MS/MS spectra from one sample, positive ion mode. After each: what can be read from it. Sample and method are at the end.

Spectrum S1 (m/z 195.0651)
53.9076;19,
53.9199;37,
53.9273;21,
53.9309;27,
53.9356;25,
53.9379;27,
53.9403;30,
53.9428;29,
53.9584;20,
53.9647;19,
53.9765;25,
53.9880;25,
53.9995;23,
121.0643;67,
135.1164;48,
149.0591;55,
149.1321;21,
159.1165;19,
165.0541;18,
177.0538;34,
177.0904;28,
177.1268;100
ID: The ion is C10H11O4+. Much of the strong signal is not assigned to this ion. Observed at 6.7 min.

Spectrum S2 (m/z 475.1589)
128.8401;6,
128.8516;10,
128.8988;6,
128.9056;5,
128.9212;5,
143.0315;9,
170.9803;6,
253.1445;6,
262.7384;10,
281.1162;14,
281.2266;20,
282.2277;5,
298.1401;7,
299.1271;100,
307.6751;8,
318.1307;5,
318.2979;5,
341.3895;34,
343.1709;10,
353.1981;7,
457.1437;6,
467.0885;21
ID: Best ion formula, uncertain: C24H27O10+. Observed at 6.8 min.
Peak formulas, by exact mass: 281.1162: C18H17O3+; 299.1271: C18H19O4+

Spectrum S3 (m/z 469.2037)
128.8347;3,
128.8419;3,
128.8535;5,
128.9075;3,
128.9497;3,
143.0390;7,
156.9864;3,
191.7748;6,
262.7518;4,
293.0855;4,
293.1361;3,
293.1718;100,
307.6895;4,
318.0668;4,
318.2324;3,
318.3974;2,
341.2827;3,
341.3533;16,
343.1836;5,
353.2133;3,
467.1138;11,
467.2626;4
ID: Best ion formula, uncertain: C21H34NaO10+. Observed at 6.9 min.
Peak formulas, by exact mass: 293.0855: C11H17O9+; 293.1718: C15H26NaO4+

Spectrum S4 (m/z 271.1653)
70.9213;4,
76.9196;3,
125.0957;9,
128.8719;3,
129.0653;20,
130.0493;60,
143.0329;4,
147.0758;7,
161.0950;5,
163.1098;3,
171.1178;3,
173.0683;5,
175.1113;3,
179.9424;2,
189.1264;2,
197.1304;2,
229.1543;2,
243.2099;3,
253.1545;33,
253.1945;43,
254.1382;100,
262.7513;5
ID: Probably FA 8:1 amide of glutamine, C13H22N2O4, as [M+H]+. Observed at 7.0 min.
Peak formulas, by exact mass: 125.0957: C8H13O+; 129.0653: C5H9N2O2+; 130.0493: C5H8NO3+; 147.0758: C5H11N2O3+; 161.0950: C11H13O+; 253.1545: C13H21N2O3+; 254.1382: C13H20NO4+

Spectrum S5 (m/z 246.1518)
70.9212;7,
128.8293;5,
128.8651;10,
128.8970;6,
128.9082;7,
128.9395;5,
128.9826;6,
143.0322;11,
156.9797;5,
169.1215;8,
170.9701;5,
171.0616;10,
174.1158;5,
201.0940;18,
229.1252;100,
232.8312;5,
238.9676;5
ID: Best ion formula, uncertain: C12H24NO2S+. Observed at 7.2 min.
Peak formulas, by exact mass: 169.1215: C10H17O2+; 201.0940: C10H17O2S+; 229.1252: C12H21O2S+

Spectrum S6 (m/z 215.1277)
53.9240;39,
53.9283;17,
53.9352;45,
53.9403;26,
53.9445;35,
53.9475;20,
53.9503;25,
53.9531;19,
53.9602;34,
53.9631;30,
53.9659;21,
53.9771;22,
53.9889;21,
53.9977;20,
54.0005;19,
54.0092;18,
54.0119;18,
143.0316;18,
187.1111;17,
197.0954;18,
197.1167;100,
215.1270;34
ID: Best ion formula, uncertain: C11H19O4+. Much of the strong signal is not assigned to this ion. Observed at 7.5 min.

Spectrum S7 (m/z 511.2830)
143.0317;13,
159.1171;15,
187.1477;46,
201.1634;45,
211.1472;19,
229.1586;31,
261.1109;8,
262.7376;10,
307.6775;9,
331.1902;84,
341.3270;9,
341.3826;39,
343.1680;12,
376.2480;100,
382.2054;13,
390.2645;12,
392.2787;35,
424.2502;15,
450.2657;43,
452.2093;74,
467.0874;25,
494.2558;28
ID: Mass differences fit NH3 to 494.2558, C3H9N to 452.2093. Tentative formulas, best first: C26H43N2O6S+ (74% of fragment height). If right, neutral C26H39NO6S, [M+NH4]+. Under C26H43N2O6S+: fragment formulas: 494.2558 C26H40NO6S+, 452.2093 C23H34NO6S+, 450.2657 C25H40NO4S+, 424.2502 C23H38NO4S+, 392.2787 C23H38NO4+, 376.2480 C22H34NO4+, 343.1680 C16H27N2O4S+, 331.1902 C20H27O4+, 261.1109 C15H17O4+, 229.1586 C16H21O+, 211.1472 C16H19+, 201.1634 C15H21+, 187.1477 C14H19+, 159.1171 C12H15+. Observed at 7.5 min.

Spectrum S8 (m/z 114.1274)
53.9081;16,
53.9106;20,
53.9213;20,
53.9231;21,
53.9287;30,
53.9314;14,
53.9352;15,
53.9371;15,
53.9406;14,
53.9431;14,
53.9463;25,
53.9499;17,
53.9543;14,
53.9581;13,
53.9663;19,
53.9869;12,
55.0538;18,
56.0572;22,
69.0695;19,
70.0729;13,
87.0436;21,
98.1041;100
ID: Best ion formula, uncertain: C7H16N+. Much of the strong signal is not assigned to this ion. Observed at 7.7 min.

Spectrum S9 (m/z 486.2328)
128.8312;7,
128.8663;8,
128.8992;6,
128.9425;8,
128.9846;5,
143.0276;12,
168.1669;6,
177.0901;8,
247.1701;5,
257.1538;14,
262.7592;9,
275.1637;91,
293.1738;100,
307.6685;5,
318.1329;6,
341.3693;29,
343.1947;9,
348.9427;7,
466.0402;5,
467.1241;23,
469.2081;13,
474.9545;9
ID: C23H36NO10+; most likely C23H32O10 as [M+NH4]+. No structure assigned. Observed at 7.8 min.
Peak formulas, by exact mass: 177.0901: C11H13O2+; 257.1538: C17H21O2+; 275.1637: C17H23O3+; 293.1738: C17H25O4+; 343.1947: C14H31O9+

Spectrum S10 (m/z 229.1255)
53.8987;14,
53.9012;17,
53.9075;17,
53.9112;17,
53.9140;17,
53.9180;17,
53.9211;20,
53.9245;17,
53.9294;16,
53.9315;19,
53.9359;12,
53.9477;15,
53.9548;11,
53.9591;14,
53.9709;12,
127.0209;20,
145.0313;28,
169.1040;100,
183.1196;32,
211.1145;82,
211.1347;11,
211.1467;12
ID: C12H21O2S+; most likely C12H20O2S as [M+H]+. No structure assigned. Much of the strong signal is not assigned to this ion. Observed at 8.3 min.

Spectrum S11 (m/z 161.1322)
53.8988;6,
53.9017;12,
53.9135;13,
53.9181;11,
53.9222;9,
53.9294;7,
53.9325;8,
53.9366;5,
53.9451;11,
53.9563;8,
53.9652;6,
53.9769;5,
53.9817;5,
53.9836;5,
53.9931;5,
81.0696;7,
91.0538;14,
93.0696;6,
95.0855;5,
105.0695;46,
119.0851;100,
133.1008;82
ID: The ion is C12H17+. A better scan would help confirm this. Observed at 8.4 min.
Peak formulas, by exact mass: 81.0696: C6H9+; 91.0538: C7H7+; 93.0696: C7H9+; 95.0855: C7H11+; 105.0695: C8H9+; 119.0851: C9H11+; 133.1008: C10H13+

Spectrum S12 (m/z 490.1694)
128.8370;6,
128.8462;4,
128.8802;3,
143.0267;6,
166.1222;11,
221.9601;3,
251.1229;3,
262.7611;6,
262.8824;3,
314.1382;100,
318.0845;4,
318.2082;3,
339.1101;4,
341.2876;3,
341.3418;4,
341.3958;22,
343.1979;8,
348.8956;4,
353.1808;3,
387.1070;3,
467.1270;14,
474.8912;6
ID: Mass differences fit C6H8O6 to 314.1382. Observed at 8.6 min.

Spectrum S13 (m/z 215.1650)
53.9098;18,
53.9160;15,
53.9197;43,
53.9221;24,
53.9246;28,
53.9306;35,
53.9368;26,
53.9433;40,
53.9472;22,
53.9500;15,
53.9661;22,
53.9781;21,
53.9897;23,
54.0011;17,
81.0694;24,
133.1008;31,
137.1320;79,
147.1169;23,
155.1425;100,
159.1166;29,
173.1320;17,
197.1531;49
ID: Mass differences fit H2O to 197.1531, C2H4O2 to 155.1425. Observed at 8.7 min.

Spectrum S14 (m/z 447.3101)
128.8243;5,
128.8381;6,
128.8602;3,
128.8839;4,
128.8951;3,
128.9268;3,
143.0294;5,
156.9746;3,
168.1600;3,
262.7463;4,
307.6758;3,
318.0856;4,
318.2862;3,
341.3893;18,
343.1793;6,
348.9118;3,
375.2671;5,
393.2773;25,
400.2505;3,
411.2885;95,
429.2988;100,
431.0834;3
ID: C27H43O5+; most likely C27H42O5 as [M+H]+. No structure assigned. Likely class: Steroids and steroid derivatives. Observed at 9.0 min.
Peak formulas, by exact mass: 375.2671: C27H35O+; 393.2773: C27H37O2+; 411.2885: C27H39O3+; 429.2988: C27H41O4+
Chance of each structure for C27H42O5 [M+H]+: CC(CCC(=O)O)C1CCC2(C)C3C(=O)CC4C(C)(C)C(O)CCC4(C)C3C(=O)CC12C: 0.19; something else: 0.81

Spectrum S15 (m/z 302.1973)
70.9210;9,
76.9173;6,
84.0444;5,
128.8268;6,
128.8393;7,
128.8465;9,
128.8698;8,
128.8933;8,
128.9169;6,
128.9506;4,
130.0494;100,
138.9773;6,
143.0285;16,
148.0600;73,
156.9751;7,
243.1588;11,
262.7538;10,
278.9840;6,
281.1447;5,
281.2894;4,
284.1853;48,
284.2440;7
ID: Mass differences fit H2O to 284.1853. Observed at 9.2 min.

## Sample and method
Organism: Homo sapiens
MS platform: LTQ Orbitrap
Method: positive ionization, DDA, LTQ Orbitrap
Material: urine
Treatment: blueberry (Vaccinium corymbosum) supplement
Time: 0 min
Title: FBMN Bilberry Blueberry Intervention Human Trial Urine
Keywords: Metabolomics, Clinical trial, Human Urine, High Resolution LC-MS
